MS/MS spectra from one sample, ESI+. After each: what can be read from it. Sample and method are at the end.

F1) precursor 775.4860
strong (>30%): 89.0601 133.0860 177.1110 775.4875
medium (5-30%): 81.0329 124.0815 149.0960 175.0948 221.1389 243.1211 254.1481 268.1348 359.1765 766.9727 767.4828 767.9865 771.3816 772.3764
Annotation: By mass alone: 149.0960 C10H13O+, 89.0601 C4H9O2+. Observed at 3.8 min.

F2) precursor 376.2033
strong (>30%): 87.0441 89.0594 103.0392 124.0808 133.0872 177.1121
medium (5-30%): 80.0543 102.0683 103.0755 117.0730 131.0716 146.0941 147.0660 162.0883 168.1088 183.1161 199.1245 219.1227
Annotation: Probably not a sample metabolite as such: magnesium adduct ion, MgC13H33N2O7Na+. Confidence 0.59. Observed at 3.2 min.

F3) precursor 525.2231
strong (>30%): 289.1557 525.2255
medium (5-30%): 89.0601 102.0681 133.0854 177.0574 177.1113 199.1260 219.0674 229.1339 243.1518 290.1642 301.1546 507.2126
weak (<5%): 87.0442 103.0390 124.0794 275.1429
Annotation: By mass alone: 103.0390 C4H7O3+, 89.0601 C4H9O2+, 87.0442 C4H7O2+. Observed at 4.0 min.

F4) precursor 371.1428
strong (>30%): 227.1034 [C10H15N2O4+] 335.1237 [C16H19N2O6+ loss of 2 H2O]
medium (5-30%): 97.0272 [C5H5O2+] 116.0693 [C5H10NO2+] 120.0812 [C8H10N+] 128.0673 192.0660 [C10H10NO3+] 209.0912 [C10H13N2O3+] 228.1029 239.1033 [C11H15N2O4+] 257.1072 323.1225 [C15H19N2O6+ loss of CH4O2] 324.1270 336.1400 353.1348 [C16H21N2O7+ loss of H2O] 369.1098 369.1676 371.1422 [precursor]
Annotation: Ion formula probably C16H23N2O8+. This scan alone may not settle the call. Confidence 0.72. Observed at 0.7 min.

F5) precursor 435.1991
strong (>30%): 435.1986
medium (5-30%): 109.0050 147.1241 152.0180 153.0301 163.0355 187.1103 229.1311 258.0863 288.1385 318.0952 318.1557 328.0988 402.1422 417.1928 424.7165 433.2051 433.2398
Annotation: By mass alone: 147.1241 C5H15N4O+. Observed at 2.2 min.

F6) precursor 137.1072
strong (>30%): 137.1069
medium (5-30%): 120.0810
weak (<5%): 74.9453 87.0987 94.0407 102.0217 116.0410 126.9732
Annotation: Likely formula C8H12N2 ([M+H]+, ion C8H13N2+). Observed at 0.5 min.

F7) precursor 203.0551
strong (>30%): 139.0013 157.0141 157.0497 [C7H9O4+ loss of CH2O2] 185.0431 [C8H9O5+ loss of H2O]
medium (5-30%): 97.0283 [C5H5O2+] 111.0073 [C5H3O3+ loss of C3H8O3] 130.0694 133.0497 [C5H9O4+ loss of C3H2O2] 140.0076 158.0569 158.0915 158.8967 163.0762 167.0676 180.0809 184.1274 189.0557 201.0388
Annotation: Likely formula C8H10O6 ([M+H]+, ion C8H11O6+). Likely class: Carboxylic acids and derivatives. Confidence 0.85. Observed at 2.7 min.

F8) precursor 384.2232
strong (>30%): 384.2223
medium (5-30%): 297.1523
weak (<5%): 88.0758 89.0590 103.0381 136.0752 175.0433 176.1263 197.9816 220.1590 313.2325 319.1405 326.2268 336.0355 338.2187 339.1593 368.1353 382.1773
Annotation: Losses from the precursor: CH2O2 to 338.2187. By mass alone: 103.0381 C4H7O3+, 89.0590 C4H9O2+, 88.0758 C4H10NO+. Observed at 2.2 min.

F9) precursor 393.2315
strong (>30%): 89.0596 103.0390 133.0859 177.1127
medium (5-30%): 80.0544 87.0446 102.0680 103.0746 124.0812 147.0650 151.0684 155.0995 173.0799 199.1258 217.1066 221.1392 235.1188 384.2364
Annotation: By mass alone: 103.0390 C4H7O3+, 89.0596 C4H9O2+, 87.0446 C4H7O2+. Observed at 3.2 min.

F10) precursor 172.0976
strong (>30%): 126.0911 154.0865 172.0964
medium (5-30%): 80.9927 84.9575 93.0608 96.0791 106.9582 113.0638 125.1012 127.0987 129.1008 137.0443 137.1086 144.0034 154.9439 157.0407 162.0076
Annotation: Likely formula C8H13NO3 ([M+H]+, ion C8H14NO3+). Observed at 0.9 min.

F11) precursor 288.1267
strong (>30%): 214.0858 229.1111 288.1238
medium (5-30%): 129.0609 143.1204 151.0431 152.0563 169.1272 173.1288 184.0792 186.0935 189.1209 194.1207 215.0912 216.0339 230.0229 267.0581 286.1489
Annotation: Not annotated. Observed at 0.9 min.

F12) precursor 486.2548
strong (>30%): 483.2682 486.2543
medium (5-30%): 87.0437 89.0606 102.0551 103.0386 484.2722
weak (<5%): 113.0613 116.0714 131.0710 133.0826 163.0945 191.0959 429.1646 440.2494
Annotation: Ion formula probably C21H36N5O8+. This spectrum alone may not be enough to confirm it. Observed at 2.7 min.

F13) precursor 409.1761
strong (>30%): 121.0293 289.1522 [C16H21N2O3+]
medium (5-30%): 126.0916 [C7H12NO+] 135.1123 [C5H15N2O2+] 159.0924 179.0835 193.1281 212.1152 229.1306 230.1331 271.1444 [C16H19N2O2+] 272.1544 281.0407 288.1466 290.1512 [C17H22O4+•] 345.1509 389.1186 409.1761 [precursor]
Annotation: Likely formula C23H24N2O5 ([M+H]+, ion C23H25N2O5+). Confidence 0.77. Observed at 4.2 min.

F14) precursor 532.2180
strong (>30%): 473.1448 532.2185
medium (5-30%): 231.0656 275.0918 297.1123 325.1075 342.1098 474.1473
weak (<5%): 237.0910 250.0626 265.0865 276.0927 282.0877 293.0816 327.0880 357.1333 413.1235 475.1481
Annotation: Losses from the precursor: C3H9N to 473.1448. Formula candidates: C27H34NO10+, score 0.39. Observed at 2.6 min.

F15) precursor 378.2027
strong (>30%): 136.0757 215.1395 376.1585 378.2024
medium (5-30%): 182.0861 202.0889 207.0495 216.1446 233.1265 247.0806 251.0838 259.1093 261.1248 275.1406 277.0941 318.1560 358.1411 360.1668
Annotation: By mass alone: 136.0757 C8H10NO+. Observed at 2.3 min.

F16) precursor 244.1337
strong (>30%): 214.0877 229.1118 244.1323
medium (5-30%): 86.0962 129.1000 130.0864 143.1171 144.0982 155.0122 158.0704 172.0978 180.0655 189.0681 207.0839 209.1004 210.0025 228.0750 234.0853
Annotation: Ion formula probably C15H18NO2+. Observed at 2.1 min.

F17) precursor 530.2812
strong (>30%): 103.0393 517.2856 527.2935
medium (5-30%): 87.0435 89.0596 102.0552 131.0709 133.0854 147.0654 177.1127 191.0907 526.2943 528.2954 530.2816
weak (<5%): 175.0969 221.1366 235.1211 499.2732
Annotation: By mass alone: 131.0709 C6H11O3+, 103.0393 C4H7O3+, 102.0552 C4H8NO2+, 89.0596 C4H9O2+, 87.0435 C4H7O2+. Observed at 2.8 min.

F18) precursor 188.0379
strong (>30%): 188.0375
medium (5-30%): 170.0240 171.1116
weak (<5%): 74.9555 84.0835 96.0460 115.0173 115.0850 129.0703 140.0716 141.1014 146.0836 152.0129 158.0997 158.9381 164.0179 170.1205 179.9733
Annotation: No confident match or formula. Observed at 0.7 min.

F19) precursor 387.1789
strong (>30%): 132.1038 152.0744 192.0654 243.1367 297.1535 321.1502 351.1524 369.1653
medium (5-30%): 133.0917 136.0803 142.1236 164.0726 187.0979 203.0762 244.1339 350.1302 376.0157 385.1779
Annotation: Unassigned. Observed at 2.1 min.

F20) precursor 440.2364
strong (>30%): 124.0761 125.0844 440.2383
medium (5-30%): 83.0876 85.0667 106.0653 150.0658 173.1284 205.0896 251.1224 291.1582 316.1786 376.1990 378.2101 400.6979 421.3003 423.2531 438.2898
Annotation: By mass alone: 124.0761 C7H10NO+, 106.0653 C7H8N+. Observed at 4.3 min.

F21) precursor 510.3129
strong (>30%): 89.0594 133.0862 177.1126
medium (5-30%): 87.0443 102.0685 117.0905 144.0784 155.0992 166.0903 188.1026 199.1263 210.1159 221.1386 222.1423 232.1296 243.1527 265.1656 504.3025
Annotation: By mass alone: 89.0594 C4H9O2+, 87.0443 C4H7O2+. Observed at 3.7 min.

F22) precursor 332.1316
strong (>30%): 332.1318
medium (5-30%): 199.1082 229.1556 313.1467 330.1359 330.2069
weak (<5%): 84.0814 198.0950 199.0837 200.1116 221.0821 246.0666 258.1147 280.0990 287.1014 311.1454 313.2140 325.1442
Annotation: By mass alone: 84.0814 C5H10N+. Observed at 2.1 min.

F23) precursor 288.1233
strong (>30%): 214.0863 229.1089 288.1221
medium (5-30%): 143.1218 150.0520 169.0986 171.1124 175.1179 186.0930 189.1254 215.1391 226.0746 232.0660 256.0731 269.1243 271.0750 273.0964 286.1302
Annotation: Likely formula C16H17NO4 ([M+H]+, ion C16H18NO4+). Observed at 0.9 min.

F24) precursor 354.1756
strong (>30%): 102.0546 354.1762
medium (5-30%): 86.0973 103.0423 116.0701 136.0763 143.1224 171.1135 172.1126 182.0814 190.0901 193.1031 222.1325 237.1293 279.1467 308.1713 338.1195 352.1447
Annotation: Losses from the precursor: C5H8O4 to 222.1325. By mass alone: 172.1126 C12H14N+, 136.0763 C8H10NO+, 116.0701 C5H10NO2+, 102.0546 C4H8NO2+. Observed at 2.3 min.

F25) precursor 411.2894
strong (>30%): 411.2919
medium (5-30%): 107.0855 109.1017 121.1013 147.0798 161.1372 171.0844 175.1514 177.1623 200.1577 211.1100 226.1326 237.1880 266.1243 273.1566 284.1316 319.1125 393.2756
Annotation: By mass alone: 121.1013 C9H13+, 109.1017 C8H13+, 107.0855 C8H11+. Observed at 4.2 min.

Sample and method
Sample origin: Homo sapiens
Instrument: maXis
Study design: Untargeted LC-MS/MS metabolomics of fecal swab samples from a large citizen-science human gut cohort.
Clinical group: unhealthy (not otherwise specified)
Extract: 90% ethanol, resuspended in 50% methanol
Material: feces
Data set: AmericanGut3K dataset
Tags: Fecal
MassIVE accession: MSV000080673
